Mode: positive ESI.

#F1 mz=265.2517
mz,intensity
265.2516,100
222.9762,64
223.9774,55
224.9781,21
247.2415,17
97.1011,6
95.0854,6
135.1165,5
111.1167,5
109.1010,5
Composition C18H33O+; not identified further. Observed at 83.5 min.

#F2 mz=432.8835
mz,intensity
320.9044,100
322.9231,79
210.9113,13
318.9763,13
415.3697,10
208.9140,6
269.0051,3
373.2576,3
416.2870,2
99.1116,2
Likely inorganic or metal-containing ion. This scan alone may not settle the call. Confidence 0.78. Observed at 83.4 min.

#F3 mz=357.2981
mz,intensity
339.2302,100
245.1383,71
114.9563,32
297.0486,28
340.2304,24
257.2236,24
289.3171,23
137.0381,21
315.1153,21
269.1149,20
Ion formula probably C21H41O4+. This scan alone may not settle the call. Some main peaks are unassigned, so the spectrum may be mixed. Observed at 83.3 min.

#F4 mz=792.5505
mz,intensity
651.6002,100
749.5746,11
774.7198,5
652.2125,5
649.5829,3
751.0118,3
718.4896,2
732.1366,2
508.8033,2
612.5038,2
Ion formula probably C45H79NO8P+. Observed at 83.2 min.

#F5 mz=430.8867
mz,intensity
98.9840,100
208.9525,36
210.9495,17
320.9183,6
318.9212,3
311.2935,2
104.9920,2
Likely inorganic or metal-containing ion. Confidence 0.80. Observed at 83.2 min.

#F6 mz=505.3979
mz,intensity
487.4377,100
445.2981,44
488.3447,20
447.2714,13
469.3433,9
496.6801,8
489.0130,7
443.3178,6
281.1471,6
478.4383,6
Ion formula probably C30H53N2O4+. This scan alone may not settle the call. Some main peaks are unassigned, so the spectrum may be mixed. Observed at 83.3 min.

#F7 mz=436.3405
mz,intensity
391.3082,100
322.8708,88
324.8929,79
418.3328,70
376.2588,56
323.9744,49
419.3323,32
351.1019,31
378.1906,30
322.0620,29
Ion formula probably C26H46NO4+. Some main peaks are unassigned, so the spectrum may be mixed. Observed at 83.6 min.

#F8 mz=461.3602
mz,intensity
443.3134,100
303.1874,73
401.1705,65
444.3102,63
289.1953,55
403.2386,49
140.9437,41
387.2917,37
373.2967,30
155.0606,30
Ion formula probably C29H49O4+. This scan alone may not settle the call. Some main peaks are unassigned, so the spectrum may be mixed. Observed at 83.4 min.

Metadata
Organism: Mus musculus
MS platform: LTQ Orbitrap Velos
Preparation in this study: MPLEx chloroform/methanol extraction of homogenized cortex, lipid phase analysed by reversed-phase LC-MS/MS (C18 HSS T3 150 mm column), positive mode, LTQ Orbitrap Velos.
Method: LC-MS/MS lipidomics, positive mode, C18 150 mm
Strain: C57BL/6J
Treatment: West Nile virus E218A mutant
Time: 4 days
Extract: MPLEx chloroform/methanol, lipid phase
Material: brain cortex
Project: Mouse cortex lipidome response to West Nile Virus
Tags: omics, lipidomics, WNV
